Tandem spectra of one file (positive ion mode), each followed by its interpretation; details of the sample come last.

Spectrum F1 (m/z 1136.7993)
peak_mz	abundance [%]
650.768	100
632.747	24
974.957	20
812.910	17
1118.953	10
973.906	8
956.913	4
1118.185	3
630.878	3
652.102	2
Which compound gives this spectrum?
Tentative composition C60H114NO18+. A better scan would help confirm this. Retention time: 60.1 min.

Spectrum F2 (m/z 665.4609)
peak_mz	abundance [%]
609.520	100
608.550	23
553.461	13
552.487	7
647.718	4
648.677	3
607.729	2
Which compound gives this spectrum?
Tentative composition C42H64O4P+. What was isolated is the M+2 isotope of that ion. Retention time: 60.3 min.

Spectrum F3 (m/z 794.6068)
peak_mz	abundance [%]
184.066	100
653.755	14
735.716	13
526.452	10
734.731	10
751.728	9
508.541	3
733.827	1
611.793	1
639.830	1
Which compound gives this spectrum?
Tentative composition C46H85NO7P+. Retention time: 60.5 min.

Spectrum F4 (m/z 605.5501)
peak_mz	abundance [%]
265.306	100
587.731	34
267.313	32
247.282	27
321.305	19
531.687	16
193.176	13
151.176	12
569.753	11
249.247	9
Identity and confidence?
Composition C39H73O4+; not identified further. A better scan would help confirm this. Much of the strong signal is not assigned to this ion. Retention time: 60.6 min.

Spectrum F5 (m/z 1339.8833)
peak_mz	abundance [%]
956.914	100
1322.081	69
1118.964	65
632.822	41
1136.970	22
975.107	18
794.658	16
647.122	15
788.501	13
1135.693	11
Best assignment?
Tentative composition C68H127N2O23+. Another ion of the same compound would help confirm this. Much of the strong signal is not assigned to this ion. Retention time: 60.6 min.

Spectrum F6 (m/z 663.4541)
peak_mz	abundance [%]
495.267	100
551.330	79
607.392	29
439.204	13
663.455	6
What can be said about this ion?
[M+H]+ of C42H63O4P, probably Tris(2,4-di-tert-butylphenyl)phosphate, CC(C)(C)c1ccc(OP(=O)(Oc2ccc(C(C)(C)C)cc2C(C)(C)C)Oc2ccc(C(C)(C)C)cc2C(C)(C)C)c(C(C)(C)C)c1. Confidence 0.80. Retention time: 60.6 min.
Peaks:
663.455 precursor
607.392 C38H56O4P+ (loss of C4H8)
551.330 C34H48O4P+
495.267 C30H40O4P+
439.204 C26H32O4P+
Possible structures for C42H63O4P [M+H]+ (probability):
0.80 Tris(2,4-di-tert-butylphenyl)phosphate, CC(C)(C)c1ccc(OP(=O)(Oc2ccc(C(C)(C)C)cc2C(C)(C)C)Oc2ccc(C(C)(C)C)cc2C(C)(C)C)c(C(C)(C)C)c1
0.04 tris(3,5-ditert-butylphenyl) phosphate, CC(C)(C)c1cc(OP(=O)(Oc2cc(C(C)(C)C)cc(C(C)(C)C)c2)Oc2cc(C(C)(C)C)cc(C(C)(C)C)c2)cc(C(C)(C)C)c1
0.16 other

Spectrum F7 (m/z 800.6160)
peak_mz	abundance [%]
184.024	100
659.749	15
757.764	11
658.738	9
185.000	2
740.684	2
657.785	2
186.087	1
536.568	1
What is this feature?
Tentative composition C45H87NO8P+. Confidence 0.63. Retention time: 60.7 min.
Peaks:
184.024 C7H6NO5+

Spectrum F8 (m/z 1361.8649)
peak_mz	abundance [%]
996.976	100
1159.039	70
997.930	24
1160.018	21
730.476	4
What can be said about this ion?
Tentative composition C68H126N2NaO23+. A better scan would help confirm this. Retention time: 60.7 min.

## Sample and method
Organism: Homo sapiens
Mass spectrometer: LTQ Orbitrap Velos
Preparation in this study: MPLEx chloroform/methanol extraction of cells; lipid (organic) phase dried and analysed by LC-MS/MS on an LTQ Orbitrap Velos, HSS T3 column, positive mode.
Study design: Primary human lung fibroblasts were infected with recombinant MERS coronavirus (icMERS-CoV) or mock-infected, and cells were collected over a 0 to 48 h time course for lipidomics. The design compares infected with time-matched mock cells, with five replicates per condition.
Time: 48 h
Material: primary lung fibroblasts
Treatment: icMERS-CoV infection
Method: lipidomics LC-MS/MS, positive mode, HSS T3, LTQ Orbitrap Velos
Title: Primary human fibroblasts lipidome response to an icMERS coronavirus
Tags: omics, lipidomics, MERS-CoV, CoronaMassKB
